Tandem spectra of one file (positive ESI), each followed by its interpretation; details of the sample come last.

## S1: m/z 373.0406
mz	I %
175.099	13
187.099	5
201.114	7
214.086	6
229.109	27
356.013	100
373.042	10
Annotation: Losses from the precursor: NH3 to 356.013. Formula candidates: C18H14ClN2O3S+, score 0.44. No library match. Observed at 331 s.

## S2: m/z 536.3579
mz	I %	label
143.033	1	C6H7O4+
474.319	1	C28H44NO5+ (C2H6O2 lost)
482.325	1	C30H44NO4+ (3 H2O lost)
500.335	4	C30H46NO5+ (2 H2O lost)
501.339	1
518.346	19	C30H48NO6+ (H2O lost)
519.349	6
536.356	100	C30H50NO7+ precursor
Annotation: Best ion formula, uncertain: C30H50NO7+. Observed at 341 s.

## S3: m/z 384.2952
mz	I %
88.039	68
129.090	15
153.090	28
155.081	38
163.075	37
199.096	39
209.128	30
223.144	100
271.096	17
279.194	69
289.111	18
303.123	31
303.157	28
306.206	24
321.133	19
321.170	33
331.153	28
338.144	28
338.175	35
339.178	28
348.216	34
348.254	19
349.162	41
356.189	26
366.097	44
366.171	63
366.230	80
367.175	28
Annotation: Small ions: 155.081 C7H11N2O2+, 153.090 C9H13O2+, 129.090 C7H13O2+, 88.039 C3H6NO2+. No formula scored well. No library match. Observed at 345 s.

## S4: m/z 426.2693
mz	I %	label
215.127	100	C11H19O4+
259.153	11
303.180	10
391.230	6	C19H35O8+ (H2O + NH3 lost)
Annotation: Likely formula C19H36O9 ([M+NH4]+, ion C19H40NO9+). A better scan would help confirm this. Observed at 336 s.
Possible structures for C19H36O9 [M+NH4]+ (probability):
  O=C(O)CCCCCCCC(=O)OCCOCCOCCOCCOCCO (in silico): 13%
  none of these: 87%

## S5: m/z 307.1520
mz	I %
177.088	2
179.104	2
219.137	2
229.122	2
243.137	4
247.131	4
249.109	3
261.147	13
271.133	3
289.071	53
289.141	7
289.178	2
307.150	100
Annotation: Losses from the precursor: H2O to 289.141, CH2O2 to 261.147. No formula scored well. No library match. Observed at 335 s.

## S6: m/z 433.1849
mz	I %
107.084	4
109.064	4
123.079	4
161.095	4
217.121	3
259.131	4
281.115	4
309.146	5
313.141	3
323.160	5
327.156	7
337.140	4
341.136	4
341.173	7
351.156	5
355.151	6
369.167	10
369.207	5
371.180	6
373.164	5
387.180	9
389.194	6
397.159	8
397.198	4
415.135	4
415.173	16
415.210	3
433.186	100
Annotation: Best ion formula, uncertain: C23H29O8+. Observed at 339 s.

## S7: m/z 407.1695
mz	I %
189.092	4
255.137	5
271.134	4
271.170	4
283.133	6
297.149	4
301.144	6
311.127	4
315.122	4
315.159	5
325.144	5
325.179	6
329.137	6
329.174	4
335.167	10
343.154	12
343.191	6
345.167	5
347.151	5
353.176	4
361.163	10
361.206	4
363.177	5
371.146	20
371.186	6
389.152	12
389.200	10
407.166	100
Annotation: Losses from the precursor: 2 H2O to 371.146, CH2O2 to 361.163. No formula scored well. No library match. Observed at 332 s.

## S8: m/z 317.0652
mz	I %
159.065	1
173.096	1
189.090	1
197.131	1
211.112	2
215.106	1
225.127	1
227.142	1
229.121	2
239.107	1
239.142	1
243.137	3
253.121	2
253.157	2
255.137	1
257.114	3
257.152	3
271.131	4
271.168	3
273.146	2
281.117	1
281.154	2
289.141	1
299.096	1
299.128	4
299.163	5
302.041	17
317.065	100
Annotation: Composition C16H13O7+; not identified further. Observed at 337 s.

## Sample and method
Source given for the study: environmental samples
Mass spectrometer: LTQ Orbitrap Elite
Setting: surf zone
Material: seawater or river water
Method: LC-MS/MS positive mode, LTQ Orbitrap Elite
Latitude and longitude as deposited: 32.58 N, 117.13 W
Site: Imperial Beach
Extract: PPL solid-phase extraction
Dataset: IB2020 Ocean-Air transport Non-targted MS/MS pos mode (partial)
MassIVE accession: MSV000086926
